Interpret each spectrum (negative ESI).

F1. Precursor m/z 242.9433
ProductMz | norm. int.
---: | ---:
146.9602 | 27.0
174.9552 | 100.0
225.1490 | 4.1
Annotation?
Reads as inorganic or metal-containing ion. This scan alone may not settle the call. Estimated probability 0.78. The spectrum may be mixed. RT = 21.9 min Energy setting: 25.

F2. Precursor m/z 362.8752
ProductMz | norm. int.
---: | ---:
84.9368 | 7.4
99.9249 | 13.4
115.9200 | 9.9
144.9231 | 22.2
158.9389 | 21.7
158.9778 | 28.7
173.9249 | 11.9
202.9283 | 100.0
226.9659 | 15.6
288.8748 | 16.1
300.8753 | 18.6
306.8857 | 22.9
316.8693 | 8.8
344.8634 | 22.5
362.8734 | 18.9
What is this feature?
Reads as inorganic or metal-containing ion. Estimated probability 0.80. RT = 21.9 min Energy setting: 25.

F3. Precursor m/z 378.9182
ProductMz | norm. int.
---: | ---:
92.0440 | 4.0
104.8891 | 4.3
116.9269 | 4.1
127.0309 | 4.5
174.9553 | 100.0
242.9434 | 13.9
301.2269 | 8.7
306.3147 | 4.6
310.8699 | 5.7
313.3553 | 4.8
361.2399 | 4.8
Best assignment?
Reads as inorganic or metal-containing ion. Estimated probability 0.80. RT = 22.0 min Energy setting: 25.

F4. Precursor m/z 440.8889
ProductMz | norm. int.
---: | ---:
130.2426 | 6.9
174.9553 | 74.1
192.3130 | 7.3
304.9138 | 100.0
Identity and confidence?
Reads as inorganic or metal-containing ion. Estimated probability 0.80. RT = 22.1 min Energy setting: 25.

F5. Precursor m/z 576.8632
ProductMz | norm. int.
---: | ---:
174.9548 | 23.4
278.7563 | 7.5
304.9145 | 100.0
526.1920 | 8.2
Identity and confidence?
Reads as inorganic or metal-containing ion. Estimated probability 0.65. RT = 21.9 min Energy setting: 25.

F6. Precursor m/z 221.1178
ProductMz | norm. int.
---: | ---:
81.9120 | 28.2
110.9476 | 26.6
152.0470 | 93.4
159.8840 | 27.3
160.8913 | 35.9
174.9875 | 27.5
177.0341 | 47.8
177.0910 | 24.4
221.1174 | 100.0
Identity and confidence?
Ion formula probably C13H17O3-. The spectrum may be mixed. RT = 21.9 min Energy setting: 25.

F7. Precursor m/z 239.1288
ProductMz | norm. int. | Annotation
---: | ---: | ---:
102.9554 | 56.3 | 
171.0913 | 41.6 | 
195.1019 | 69.3 | C11H15O3- loss of C2H4O
195.1381 | 96.8 | C12H19O2- loss of CO2
239.1287 | 100.0 | C13H19O4- precursor
Best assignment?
Ion C13H19O4-, likely [M-H]- of C13H20O4; structure open. Estimated probability 0.73. The spectrum may be mixed. RT = 22.1 min Energy setting: 25.
Chance of each structure for C13H20O4 [M-H]-: 1,5-diethyl-3-methylcyclohex-4-ene-1,3-dicarboxylic acid, CCC1=CC(C)(C(=O)O)CC(CC)(C(=O)O)C1 0.06; 3-butyl-1-methylcyclohex-4-ene-1,3-dicarboxylic acid, CCCCC1(C(=O)O)C=CCC(C)(C(=O)O)C1 0.05; other 0.89

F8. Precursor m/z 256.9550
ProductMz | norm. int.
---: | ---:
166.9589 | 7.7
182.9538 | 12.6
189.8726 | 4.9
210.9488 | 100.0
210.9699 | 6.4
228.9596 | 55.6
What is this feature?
Reads as inorganic or metal-containing ion. Estimated probability 0.80. RT = 22.1 min Energy setting: 25.

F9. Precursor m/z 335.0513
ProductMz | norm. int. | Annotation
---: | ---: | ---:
87.6570 | 15.3 | 
144.5466 | 21.0 | 
146.5526 | 17.7 | 
265.0482 | 73.8 | C14H8F3O2- loss of CHF3
269.7879 | 15.5 | 
335.0510 | 100.0 | C15H9F6O2- precursor
What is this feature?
[M-H]- of C15H10F6O2; best candidate, uncertain: Bisphenol AF, Oc1ccc(C(c2ccc(O)cc2)(C(F)(F)F)C(F)(F)F)cc1. Likely class: Benzene and substituted derivatives. This scan alone may not settle the call. Estimated probability 0.67. RT = 22.1 min Energy setting: 25.
Chance of each structure for C15H10F6O2 [M-H]-: Bisphenol AF, Oc1ccc(C(c2ccc(O)cc2)(C(F)(F)F)C(F)(F)F)cc1 0.67; Oc1ccccc1C(c1ccccc1O)(C(F)(F)F)C(F)(F)F 0.05; other 0.28

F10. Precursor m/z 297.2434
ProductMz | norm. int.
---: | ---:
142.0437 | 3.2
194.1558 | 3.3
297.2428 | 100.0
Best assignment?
Ion formula probably C18H33O3-. This scan alone may not settle the call. RT = 22.0 min Energy setting: 25.

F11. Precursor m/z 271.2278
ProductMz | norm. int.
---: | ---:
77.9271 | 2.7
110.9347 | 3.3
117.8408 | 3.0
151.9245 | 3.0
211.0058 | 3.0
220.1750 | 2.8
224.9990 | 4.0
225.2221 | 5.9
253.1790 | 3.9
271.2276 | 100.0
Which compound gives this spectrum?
Ion formula probably C16H31O3-. RT = 22.1 min Energy setting: 25.

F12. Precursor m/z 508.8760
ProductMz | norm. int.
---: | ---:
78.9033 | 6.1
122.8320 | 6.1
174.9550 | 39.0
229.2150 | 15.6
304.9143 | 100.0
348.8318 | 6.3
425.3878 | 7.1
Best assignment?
Reads as inorganic or metal-containing ion. Estimated probability 0.65. RT = 22.1 min Energy setting: 25.

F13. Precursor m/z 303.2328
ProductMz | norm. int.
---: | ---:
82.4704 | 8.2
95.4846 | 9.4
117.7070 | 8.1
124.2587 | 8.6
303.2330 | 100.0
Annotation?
Ion formula probably C20H31O2-. This scan alone may not settle the call. RT = 22.0 min Energy setting: 25.

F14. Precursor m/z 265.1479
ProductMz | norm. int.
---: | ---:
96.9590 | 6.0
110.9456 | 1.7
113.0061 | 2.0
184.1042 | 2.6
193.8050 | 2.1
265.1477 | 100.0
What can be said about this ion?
Ion formula probably C12H25O4S-. RT = 22.0 min Energy setting: 25.

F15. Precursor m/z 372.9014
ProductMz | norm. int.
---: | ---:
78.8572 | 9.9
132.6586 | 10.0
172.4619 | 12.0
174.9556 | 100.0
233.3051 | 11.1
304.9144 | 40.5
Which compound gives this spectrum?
Reads as inorganic or metal-containing ion. This scan alone may not settle the call. Estimated probability 0.78. RT = 21.9 min Energy setting: 25.

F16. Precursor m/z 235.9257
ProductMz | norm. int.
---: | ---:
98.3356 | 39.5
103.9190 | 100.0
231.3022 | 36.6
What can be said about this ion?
Reads as inorganic or metal-containing ion. This scan alone may not settle the call. Estimated probability 0.78. RT = 22.0 min Energy setting: 25.

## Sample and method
Sample origin: Mus musculus
Acquired on: Thermo Q Exactive Plus Orbitrap
Study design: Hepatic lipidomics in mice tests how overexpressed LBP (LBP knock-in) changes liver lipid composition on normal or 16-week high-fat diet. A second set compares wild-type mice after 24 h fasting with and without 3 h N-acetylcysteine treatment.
Treatment: 24 h fasting, no NAC
Material: liver
Genotype: wild type
Method: negative mode, reversed phase C18
Sample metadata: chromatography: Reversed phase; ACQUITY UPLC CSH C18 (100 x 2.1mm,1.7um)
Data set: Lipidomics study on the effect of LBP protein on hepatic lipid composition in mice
